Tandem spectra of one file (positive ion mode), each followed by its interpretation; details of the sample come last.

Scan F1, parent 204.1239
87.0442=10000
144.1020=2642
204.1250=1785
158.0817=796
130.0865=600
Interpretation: Best ion formula, uncertain: C9H18NO4+. Eluted at 449 s.
Peaks: 87.0442: C4H7O2+; 130.0865: C6H12NO2+; 144.1020: C7H14NO2+; 158.0817: C7H12NO3+; 204.1250: precursor

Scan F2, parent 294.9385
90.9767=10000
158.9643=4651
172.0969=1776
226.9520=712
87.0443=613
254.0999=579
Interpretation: Reads as inorganic or metal-containing ion. Eluted at 449 s.

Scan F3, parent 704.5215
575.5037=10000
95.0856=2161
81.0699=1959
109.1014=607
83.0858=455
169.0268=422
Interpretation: [M+NH4]+ of C38H71O8P; a weak lead is CCCCCC=CCC=CCCCCCCCC(=O)OC(COC(=O)CCCCCCCCCCCCCCC)COP(=O)(O)OC or something close to it. Likely class: Glycerophospholipids. Eluted at 450 s.
Peaks: 81.0699: C6H9+; 83.0858: C6H11+; 95.0856: C7H11+; 109.1014: C8H13+; 169.0268: C4H10O5P+; 575.5037: C37H67O4+
Chance of each structure for C38H71O8P [M+NH4]+: CCCCCC=CCC=CCCCCCCCC(=O)OC(COC(=O)CCCCCCCCCCCCCCC)COP(=O)(O)OC 54%; CCCCCC=CCC=CCCCCCCCC(=O)OCC(COP(=O)(O)OC)OC(=O)CCCCCCCCCCCCCCC (in silico) 4%; CCCCCC=CCCCCCCCC(=O)OCC(COP(=O)(O)OC)OC(=O)CCCCCCCC=CCCCCCCCCC 3%; not listed 39%

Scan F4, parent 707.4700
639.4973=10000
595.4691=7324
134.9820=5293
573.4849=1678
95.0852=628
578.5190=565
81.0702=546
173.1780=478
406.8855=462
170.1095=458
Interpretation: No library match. Formula: undetermined. Fragments with one fitting formula: 95.0852 C7H11+, 81.0702 C6H9+. Eluted at 450 s.

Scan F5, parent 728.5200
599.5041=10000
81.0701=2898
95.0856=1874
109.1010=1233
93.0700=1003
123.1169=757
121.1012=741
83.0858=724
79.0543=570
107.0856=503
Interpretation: Likely CCCCCC=CCC=CCCCCCCCC(=O)OCC(COP(=O)(O)OC)OC(=O)CCCCCCCC=CCC=CCCCCC or a close isomer (C40H71O8P, [M+NH4]+). Likely class: Glycerophospholipids. Eluted at 451 s.
Peaks: 79.0543: C6H7+; 81.0701: C6H9+; 83.0858: C6H11+; 93.0700: C7H9+; 95.0856: C7H11+; 107.0856: C8H11+; 109.1010: C8H13+; 121.1012: C9H13+; 123.1169: C9H15+; 599.5041: C39H67O4+
Chance of each structure for C40H71O8P [M+NH4]+: CCCCCC=CCC=CCCCCCCCC(=O)OCC(COP(=O)(O)OC)OC(=O)CCCCCCCC=CCC=CCCCCC 74%; CCC=CCC=CCC=CCCCCCCCCCC(=O)OC(COC(=O)CCCCCCCC=CCCCCCC)COP(=O)(O)OC 3%; not listed 23%

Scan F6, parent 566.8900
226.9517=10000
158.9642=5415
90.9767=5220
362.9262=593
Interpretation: Reads as inorganic or metal-containing ion. Eluted at 454 s.

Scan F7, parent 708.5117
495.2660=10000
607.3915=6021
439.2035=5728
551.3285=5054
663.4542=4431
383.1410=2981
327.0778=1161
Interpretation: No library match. Tentative formulas, best first: C44H71NO4P+, score 0.15. Neutral losses: C2H7N to 663.4542. Eluted at 457 s.

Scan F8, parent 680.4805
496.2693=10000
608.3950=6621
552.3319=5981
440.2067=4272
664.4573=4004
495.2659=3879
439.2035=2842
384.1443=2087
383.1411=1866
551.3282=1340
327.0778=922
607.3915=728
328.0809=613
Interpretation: Best ion formula, uncertain: C42H67NO4P+. Eluted at 457 s.

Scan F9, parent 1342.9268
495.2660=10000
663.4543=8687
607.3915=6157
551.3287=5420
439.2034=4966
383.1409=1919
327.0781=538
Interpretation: Best ion formula, uncertain: C84H130NO8P2+. Another ion of the same compound would help confirm this. Much of the strong signal is not assigned to this ion. Eluted at 458 s.

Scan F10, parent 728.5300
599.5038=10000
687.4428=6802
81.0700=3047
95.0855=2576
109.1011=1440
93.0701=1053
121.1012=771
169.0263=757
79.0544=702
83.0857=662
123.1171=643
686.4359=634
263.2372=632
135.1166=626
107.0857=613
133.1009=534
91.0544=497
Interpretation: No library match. Formula: undetermined. Fragments with one fitting formula: 135.1166 C10H15+, 133.1009 C10H13+, 123.1171 C9H15+, 121.1012 C9H13+, 109.1011 C8H13+, 107.0857 C8H11+, 95.0855 C7H11+, 93.0701 C7H9+, 83.0857 C6H11+, 81.0700 C6H9+, 79.0544 C6H7+. Eluted at 459 s.

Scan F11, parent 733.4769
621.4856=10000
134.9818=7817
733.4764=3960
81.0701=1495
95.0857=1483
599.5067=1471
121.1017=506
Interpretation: [M+Na]+ of C40H71O8P; a weak lead is CCCCCC=CCC=CCCCCCCCC(=O)OCC(COP(=O)(O)OC)OC(=O)CCCCCCCC=CCC=CCCCCC or something close to it. Likely class: Glycerophospholipids. Eluted at 460 s.
Peaks: 81.0701: C6H9+; 95.0857: C7H11+; 121.1017: C9H13+; 134.9818: CH5NaO4P+; 733.4764: precursor
Chance of each structure for C40H71O8P [M+Na]+: CCCCCC=CCC=CCCCCCCCC(=O)OCC(COP(=O)(O)OC)OC(=O)CCCCCCCC=CCC=CCCCCC 62%; CCC=CCC=CCC=CCCCCCCCCCC(=O)OC(COC(=O)CCCCCCCC=CCCCCCC)COP(=O)(O)OC 4%; not listed 34%

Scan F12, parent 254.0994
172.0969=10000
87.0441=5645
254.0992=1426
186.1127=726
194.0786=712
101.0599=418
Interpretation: Tentatively 2-[acetyl(2-acetyloxyethyl)amino]ethyl acetate, CC(=O)OCCN(CCOC(C)=O)C(C)=O (C10H17NO5, [M+Na]+). Likely class: Carboxylic acids and derivatives. Eluted at 462 s.
Peaks: 87.0441: C4H7O2+; 101.0599: C5H9O2+; 172.0969: C8H14NO3+; 186.1127: C9H16NO3+; 194.0786: C8H13NNaO3+; 254.0992: precursor
Chance of each structure for C10H17NO5 [M+Na]+: 2-[acetyl(2-acetyloxyethyl)amino]ethyl acetate, CC(=O)OCCN(CCOC(C)=O)C(C)=O 65%; not listed 35%

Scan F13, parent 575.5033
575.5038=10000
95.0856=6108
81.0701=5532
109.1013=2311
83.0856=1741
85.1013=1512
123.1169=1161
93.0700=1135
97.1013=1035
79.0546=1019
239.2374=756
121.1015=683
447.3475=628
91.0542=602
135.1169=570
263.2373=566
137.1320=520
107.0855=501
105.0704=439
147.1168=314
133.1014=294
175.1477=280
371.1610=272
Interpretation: The ion is C37H67O4+. Likely class: Glycerolipids. This scan alone may not settle the call. Eluted at 462 s.
Peaks: 79.0546: C6H7+; 81.0701: C6H9+; 83.0856: C6H11+; 85.1013: C6H13+; 91.0542: C7H7+; 93.0700: C7H9+; 95.0856: C7H11+; 97.1013: C7H13+; 105.0704: C8H9+; 107.0855: C8H11+; 109.1013: C8H13+; 121.1015: C9H13+; 123.1169: C9H15+; 133.1014: C10H13+; 135.1169: C10H15+; 137.1320: C10H17+; 147.1168: C11H15+; 175.1477: C13H19+; 239.2374: C16H31O+; 263.2373: C18H31O+; 447.3475: C28H47O4+; 575.5038: precursor

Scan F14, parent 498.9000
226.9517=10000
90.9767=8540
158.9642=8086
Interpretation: Probably not a sample metabolite as such: salt cluster ion, C7H3O10F6Na6+. Eluted at 463 s.

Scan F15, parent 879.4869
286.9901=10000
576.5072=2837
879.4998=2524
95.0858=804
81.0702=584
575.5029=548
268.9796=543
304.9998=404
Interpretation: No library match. Formula: undetermined. Fragments with one fitting formula: 95.0858 C7H11+, 81.0702 C6H9+. Eluted at 464 s.

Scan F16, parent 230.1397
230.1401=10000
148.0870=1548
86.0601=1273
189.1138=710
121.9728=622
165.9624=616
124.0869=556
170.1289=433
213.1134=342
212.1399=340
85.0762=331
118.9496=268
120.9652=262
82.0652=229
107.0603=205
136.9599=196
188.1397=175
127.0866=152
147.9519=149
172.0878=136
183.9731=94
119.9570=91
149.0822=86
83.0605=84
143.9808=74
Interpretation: Best ion formula, uncertain: C12H16N5+. Eluted at 464 s.

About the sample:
Species: Zea mays, Bacillus subtilis
Instrument: Q-Exactive
Preparation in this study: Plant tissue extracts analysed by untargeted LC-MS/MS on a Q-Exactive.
Time: time point T2
Material: root
Title: Corn Time Laps II
